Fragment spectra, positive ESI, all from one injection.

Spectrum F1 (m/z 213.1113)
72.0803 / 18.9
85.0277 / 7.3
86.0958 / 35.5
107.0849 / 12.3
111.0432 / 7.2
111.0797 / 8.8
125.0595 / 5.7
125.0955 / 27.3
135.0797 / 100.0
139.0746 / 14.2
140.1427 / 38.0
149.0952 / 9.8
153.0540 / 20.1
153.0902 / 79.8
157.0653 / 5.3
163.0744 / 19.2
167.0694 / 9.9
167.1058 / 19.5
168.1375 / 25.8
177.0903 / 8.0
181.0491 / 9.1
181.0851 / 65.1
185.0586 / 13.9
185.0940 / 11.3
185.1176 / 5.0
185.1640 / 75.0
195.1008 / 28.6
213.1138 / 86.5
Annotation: Neutral losses: H2O to 195.1008, CH4O to 181.0851, CH2O2 to 167.1058, C2H4O2 to 153.0902. Fragments with one fitting formula: 167.1058 C10H15O2+, 167.0694 C9H11O3+, 153.0902 C9H13O2+, 153.0540 C8H9O3+, 149.0952 C10H13O+, 139.0746 C8H11O2+, 135.0797 C9H11O+, 125.0955 C8H13O+, 125.0595 C7H9O2+, 111.0797 C7H11O+, 111.0432 C6H7O2+, 107.0849 C8H11+, 85.0277 C4H5O2+, 72.0803 C4H10N+. Observed at 254 s.

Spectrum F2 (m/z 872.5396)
87.0435 / 24.8 C4H7O2+
89.0591 / 100.0 C4H9O2+ (*CCOCCO)
107.0696 / 6.4 C4H11O3+ (*OCCOCCO)
113.0588 / 3.8
117.0901 / 3.8
131.0697 / 10.2 C6H11O3+
133.0853 / 92.0 C6H13O3+ (*CCOCCOCCO)
175.0960 / 6.0 C8H15O4+
177.1111 / 16.7 C8H17O4+ (*CCOCCOCCOCCO)
184.0188 / 3.6
387.4785 / 3.9
Annotation: [M+NH4]+ of C38H78O20, probably OCCOCCOCCOCCOCCOCCOCCOCCOCCOCCOCCOCCOCCOCCOCCOCCOCCOCCOCCO. Confidence 0.73. Observed at 291 s.
Chance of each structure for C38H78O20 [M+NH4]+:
- 0.73 OCCOCCOCCOCCOCCOCCOCCOCCOCCOCCOCCOCCOCCOCCOCCOCCOCCOCCOCCO
- 0.27 something else

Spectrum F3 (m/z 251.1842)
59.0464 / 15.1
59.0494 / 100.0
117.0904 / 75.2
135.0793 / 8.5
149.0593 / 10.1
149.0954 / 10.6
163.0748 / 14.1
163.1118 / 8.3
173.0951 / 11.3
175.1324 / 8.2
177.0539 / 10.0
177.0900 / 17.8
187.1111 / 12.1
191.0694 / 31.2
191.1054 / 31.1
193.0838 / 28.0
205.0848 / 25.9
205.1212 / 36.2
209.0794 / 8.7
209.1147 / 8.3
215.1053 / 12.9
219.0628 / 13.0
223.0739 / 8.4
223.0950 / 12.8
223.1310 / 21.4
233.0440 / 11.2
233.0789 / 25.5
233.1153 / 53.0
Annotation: C12H27O5+; most likely C12H26O5 as [M+H]+. No structure assigned. Observed at 245 s.

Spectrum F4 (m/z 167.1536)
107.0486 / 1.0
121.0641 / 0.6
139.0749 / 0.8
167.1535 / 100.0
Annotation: Ion formula probably C10H19N2+. This ion alone may not settle the call. Observed at 195 s.

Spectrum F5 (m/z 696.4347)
87.0433 / 18.1 C4H7O2+
89.0591 / 99.1 C4H9O2+ (*CCOCCO)
107.0697 / 7.5 C4H11O3+ (*OCCOCCO)
117.0904 / 3.0
130.0858 / 3.0
131.0695 / 7.2 C6H11O3+
133.0853 / 100.0 C6H13O3+ (*CCOCCOCCO)
151.0965 / 3.7
175.0960 / 4.2 C8H15O4+
177.1114 / 21.6 C8H17O4+ (*CCOCCOCCOCCO)
Annotation: [M+NH4]+ of C30H62O16, probably HO-PEG15-OH, OCCOCCOCCOCCOCCOCCOCCOCCOCCOCCOCCOCCOCCOCCOCCO. Confidence 0.89. Observed at 265 s.
Chance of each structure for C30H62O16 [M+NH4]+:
- 0.89 HO-PEG15-OH, OCCOCCOCCOCCOCCOCCOCCOCCOCCOCCOCCOCCOCCOCCOCCO
- 0.11 something else

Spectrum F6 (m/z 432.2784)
87.0436 / 4.1 C4H7O2+
89.0592 / 80.6 C4H9O2+ (*CCOCCO)
107.0697 / 6.3 C4H11O3+ (*OCCOCCO)
131.0698 / 2.6
133.0854 / 100.0 C6H13O3+ (*CCOCCOCCO)
151.0958 / 2.2
177.1115 / 26.1 C8H17O4+ (*CCOCCOCCOCCO)
221.1376 / 2.7
283.1747 / 2.1
415.2522 / 4.4 C18H39O10+ (NH3 lost)
Annotation: [M+NH4]+ of C18H38O10, probably Nonaethylene glycol, OCCOCCOCCOCCOCCOCCOCCOCCOCCO. Confidence 0.88. Observed at 204 s.
Chance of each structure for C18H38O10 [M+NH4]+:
- 0.88 Nonaethylene glycol, OCCOCCOCCOCCOCCOCCOCCOCCOCCO
- 0.12 something else

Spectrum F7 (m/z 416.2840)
87.0434 / 2.7
89.0592 / 75.6 C4H9O2+
107.0698 / 4.9 C4H11O3+
131.0700 / 3.1
133.0854 / 100.0 C6H13O3+
151.0955 / 2.6
177.1115 / 28.9 C8H17O4+
221.1374 / 3.9
239.1484 / 3.5
283.1744 / 5.4 C12H27O7+
327.1991 / 4.7 C14H31O8+ (C4H11NO lost)
371.2259 / 21.9 C16H35O9+ (C2H7N lost)
Annotation: C18H42NO9+; most likely C18H38O9 as [M+NH4]+. No structure assigned. Likely class: Organooxygen compounds. Confidence 0.84. Observed at 190 s.
Chance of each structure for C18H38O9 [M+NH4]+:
- 0.41 3,6,9,12,15,18,21,24-octaoxahexacosan-1-ol, CCOCCOCCOCCOCCOCCOCCOCCOCCO
- 0.59 something else

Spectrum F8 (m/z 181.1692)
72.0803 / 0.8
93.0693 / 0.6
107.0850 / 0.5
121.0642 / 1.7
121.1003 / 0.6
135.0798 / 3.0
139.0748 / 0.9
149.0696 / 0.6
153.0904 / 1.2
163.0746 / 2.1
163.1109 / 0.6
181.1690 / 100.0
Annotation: Fragments with one fitting formula: 121.1003 C9H13+, 107.0850 C8H11+, 93.0693 C7H9+, 72.0803 C4H10N+. Observed at 231 s.

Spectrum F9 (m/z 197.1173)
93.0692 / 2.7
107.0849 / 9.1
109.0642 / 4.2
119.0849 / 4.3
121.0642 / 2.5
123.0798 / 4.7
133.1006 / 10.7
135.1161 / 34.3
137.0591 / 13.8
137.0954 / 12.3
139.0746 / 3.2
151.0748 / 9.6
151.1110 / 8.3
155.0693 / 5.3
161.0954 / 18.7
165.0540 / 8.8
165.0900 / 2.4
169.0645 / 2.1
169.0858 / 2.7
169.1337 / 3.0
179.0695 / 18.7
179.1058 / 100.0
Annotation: Neutral losses: H2O to 179.1058, 2 H2O to 161.0954, C2H4O2 to 137.0954, CH2O2 + H2O to 133.1006. Fragments with one fitting formula: 155.0693 C8H11O3+, 151.1110 C10H15O+, 151.0748 C9H11O2+, 137.0954 C9H13O+, 137.0591 C8H9O2+, 135.1161 C10H15+, 133.1006 C10H13+, 107.0849 C8H11+. Observed at 236 s.

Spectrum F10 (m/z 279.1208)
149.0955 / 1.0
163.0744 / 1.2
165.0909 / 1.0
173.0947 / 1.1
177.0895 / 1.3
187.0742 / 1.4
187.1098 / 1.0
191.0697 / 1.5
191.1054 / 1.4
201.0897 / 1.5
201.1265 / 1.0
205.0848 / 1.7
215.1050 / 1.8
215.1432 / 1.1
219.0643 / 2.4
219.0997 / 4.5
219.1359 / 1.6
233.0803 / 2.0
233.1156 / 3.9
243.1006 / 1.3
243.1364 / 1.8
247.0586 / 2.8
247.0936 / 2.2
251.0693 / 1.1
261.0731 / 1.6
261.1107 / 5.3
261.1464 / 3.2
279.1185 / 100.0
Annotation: Neutral losses: H2O to 261.1107, CH4O to 247.0936, CH2O2 to 233.1156, C2H4O2 to 219.0997. Fragments with one fitting formula: 149.0955 C10H13O+. Observed at 283 s.

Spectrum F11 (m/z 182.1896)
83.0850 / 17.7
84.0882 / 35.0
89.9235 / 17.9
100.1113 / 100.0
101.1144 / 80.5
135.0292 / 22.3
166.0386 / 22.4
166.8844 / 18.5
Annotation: Ion formula C12H24N+; adduct and structure open. A better scan would help confirm this. Some main peaks are unassigned, so the spectrum may be mixed. Observed at 238 s.

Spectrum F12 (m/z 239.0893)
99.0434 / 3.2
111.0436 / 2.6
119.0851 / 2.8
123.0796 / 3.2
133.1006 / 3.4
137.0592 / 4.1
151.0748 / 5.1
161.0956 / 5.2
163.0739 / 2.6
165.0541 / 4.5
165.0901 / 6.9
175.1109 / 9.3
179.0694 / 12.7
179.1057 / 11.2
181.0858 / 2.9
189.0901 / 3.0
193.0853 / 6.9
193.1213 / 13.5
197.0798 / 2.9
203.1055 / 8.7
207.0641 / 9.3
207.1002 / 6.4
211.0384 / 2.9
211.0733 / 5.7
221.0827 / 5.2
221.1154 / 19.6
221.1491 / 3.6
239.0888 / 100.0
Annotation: Neutral losses: CH4O to 207.0641, C2H2O to 197.0798, C2H4O2 to 179.0694, C2H2O3 to 165.0901. Fragments with one fitting formula: 151.0748 C9H11O2+, 137.0592 C8H9O2+, 133.1006 C10H13+, 123.0796 C8H11O+, 119.0851 C9H11+, 111.0436 C6H7O2+, 99.0434 C5H7O2+. Observed at 283 s.

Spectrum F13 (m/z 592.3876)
87.0434 / 9.4 C4H7O2+
89.0591 / 91.4 C4H9O2+
107.0697 / 7.6 C4H11O3+
131.0697 / 4.5 C6H11O3+
133.0852 / 100.0 C6H13O3+
149.1168 / 2.5
177.1112 / 24.0 C8H17O4+
221.1388 / 2.8
Annotation: C26H58NO13+; most likely C26H54O13 as [M+NH4]+. No structure assigned. Likely class: Organooxygen compounds. Confidence 0.77. Observed at 241 s.
Chance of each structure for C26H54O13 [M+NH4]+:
- 0.43 CCOCCOCCOCCOCCOCCOCCOCCOCCOCCOCCOCCOCCO
- 0.05 OCCOCCOCCOCCOCCOCCCCOCCOCCOCCOCCOCCOCCO
- 0.52 something else

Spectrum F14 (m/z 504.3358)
87.0435 / 6.2 C4H7O2+
89.0591 / 80.0 C4H9O2+
107.0696 / 6.8 C4H11O3+
130.0857 / 2.1
131.0696 / 4.2 C6H11O3+
133.0853 / 100.0 C6H13O3+
151.0954 / 2.6
177.1113 / 25.3 C8H17O4+
221.1375 / 3.1
459.2772 / 3.5
Annotation: Tentatively CCOCCOCCOCCOCCOCCOCCOCCOCCOCCOCCO (C22H46O11, [M+NH4]+). Confidence 0.64. Observed at 218 s.
Chance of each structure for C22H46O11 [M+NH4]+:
- 0.64 CCOCCOCCOCCOCCOCCOCCOCCOCCOCCOCCO
- 0.03 OCCOCCOCCOCCOCCCCOCCOCCOCCOCCOCCO
- 0.33 something else

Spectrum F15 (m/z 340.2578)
209.1639 / 12.8 C12H21N2O+
226.1904 / 2.3
227.1745 / 14.5 C12H23N2O2+
322.2475 / 100.0 C18H32N3O2+ (H2O lost)
340.2578 / 90.6 C18H34N3O3+ (precursor)
Annotation: [M+H]+ of C18H33N3O3, probably O=C1CCCCCNC(=O)CCCCCNC(=O)CCCCCN1. Likely class: Lactams. Confidence 0.75. Observed at 201 s.
Chance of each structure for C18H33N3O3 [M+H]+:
- 0.75 O=C1CCCCCNC(=O)CCCCCNC(=O)CCCCCN1
- 0.25 something else

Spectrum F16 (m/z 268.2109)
87.0434 / 56.8 C4H7O2+
89.0590 / 52.7 C4H9O2+
103.0746 / 14.8 C5H11O2+
117.0905 / 48.3 C6H13O2+
131.0697 / 65.4 C6H11O3+
133.0852 / 56.7 C6H13O3+
147.1005 / 22.8 C7H15O3+
148.0861 / 16.8
157.1322 / 11.0
162.1019 / 14.1
175.0959 / 30.6
177.1111 / 23.0
208.0574 / 16.4
208.0945 / 19.4
219.1223 / 15.5
222.0772 / 13.3
222.1120 / 11.7
223.1532 / 100.0 C10H23O5+ (C2H7N lost)
232.0961 / 10.6
236.0904 / 27.8
236.1255 / 16.5
239.1482 / 10.3
240.0638 / 11.9
250.0669 / 17.1
250.1049 / 41.4
250.1392 / 25.5
250.1780 / 25.2
251.1479 / 14.3
Annotation: C12H30NO5+; most likely C12H26O5 as [M+NH4]+. No structure assigned. Confidence 0.89. Observed at 191 s.
Chance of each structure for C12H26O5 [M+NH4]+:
- 0.10 3,6,9,12,15-Pentaoxaheptadecane, CCOCCOCCOCCOCCOCC
- 0.90 something else

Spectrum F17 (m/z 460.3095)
87.0435 / 3.5
89.0591 / 70.8 C4H9O2+
107.0696 / 6.3 C4H11O3+
131.0699 / 2.9
133.0852 / 100.0 C6H13O3+
151.0957 / 2.5
177.1113 / 27.0 C8H17O4+
221.1366 / 2.9
239.1483 / 2.6
283.1732 / 3.2
327.1992 / 2.6
371.2246 / 2.4
415.2516 / 8.1 C18H39O10+ (C2H7N lost)
Annotation: Tentatively PEG-10EO, CCOCCOCCOCCOCCOCCOCCOCCOCCOCCO (C20H42O10, [M+NH4]+). Confidence 0.54. Observed at 203 s.
Chance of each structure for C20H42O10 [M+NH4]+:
- 0.54 PEG-10EO, CCOCCOCCOCCOCCOCCOCCOCCOCCOCCO
- 0.46 something else

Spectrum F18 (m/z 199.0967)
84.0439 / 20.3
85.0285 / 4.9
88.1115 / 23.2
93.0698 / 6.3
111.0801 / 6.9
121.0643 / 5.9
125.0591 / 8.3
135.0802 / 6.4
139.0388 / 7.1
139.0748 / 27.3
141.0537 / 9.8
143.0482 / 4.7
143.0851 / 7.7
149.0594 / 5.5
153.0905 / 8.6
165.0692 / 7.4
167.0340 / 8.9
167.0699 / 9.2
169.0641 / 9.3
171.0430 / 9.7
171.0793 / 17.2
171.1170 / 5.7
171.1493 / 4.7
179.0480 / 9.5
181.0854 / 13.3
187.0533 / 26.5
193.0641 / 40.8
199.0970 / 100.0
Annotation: Neutral losses: H2O to 181.0854, CH4O to 167.0699, CH2O2 to 153.0905, C2H4O2 to 139.0748. Fragments with one fitting formula: 171.0793 C12H11O+, 167.0699 C9H11O3+, 153.0905 C9H13O2+, 143.0851 C11H11+, 143.0482 C10H7O+, 141.0537 C7H9O3+, 139.0748 C8H11O2+, 139.0388 C7H7O3+, 135.0802 C9H11O+, 125.0591 C7H9O2+, 121.0643 C8H9O+, 111.0801 C7H11O+, 93.0698 C7H9+, 85.0285 C4H5O2+. Observed at 226 s.

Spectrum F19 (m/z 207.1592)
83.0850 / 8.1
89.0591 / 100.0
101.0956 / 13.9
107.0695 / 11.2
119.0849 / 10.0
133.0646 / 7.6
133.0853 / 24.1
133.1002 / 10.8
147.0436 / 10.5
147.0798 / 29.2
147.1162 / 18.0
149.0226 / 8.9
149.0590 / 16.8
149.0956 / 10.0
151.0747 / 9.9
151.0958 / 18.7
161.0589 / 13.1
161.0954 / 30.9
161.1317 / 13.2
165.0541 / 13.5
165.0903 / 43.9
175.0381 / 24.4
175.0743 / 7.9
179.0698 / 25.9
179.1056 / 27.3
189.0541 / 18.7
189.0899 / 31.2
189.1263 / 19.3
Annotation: Neutral losses: C4H8 to 151.0958. Fragments with one fitting formula: 161.1317 C12H17+, 151.0958 C6H15O4+, 147.1162 C11H15+, 133.1002 C10H13+, 133.0853 C6H13O3+, 107.0695 C4H11O3+, 101.0956 C6H13O+, 89.0591 C4H9O2+. Observed at 286 s.

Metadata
Source given for the study: environmental samples
MS platform: LTQ Orbitrap Elite
Sample: latitude and longitude as deposited: 32.54 N, 117.12 W; method: LC-MS/MS positive mode, LTQ Orbitrap Elite; material: aerosol; setting: coastal air; site: Border Field
Dataset: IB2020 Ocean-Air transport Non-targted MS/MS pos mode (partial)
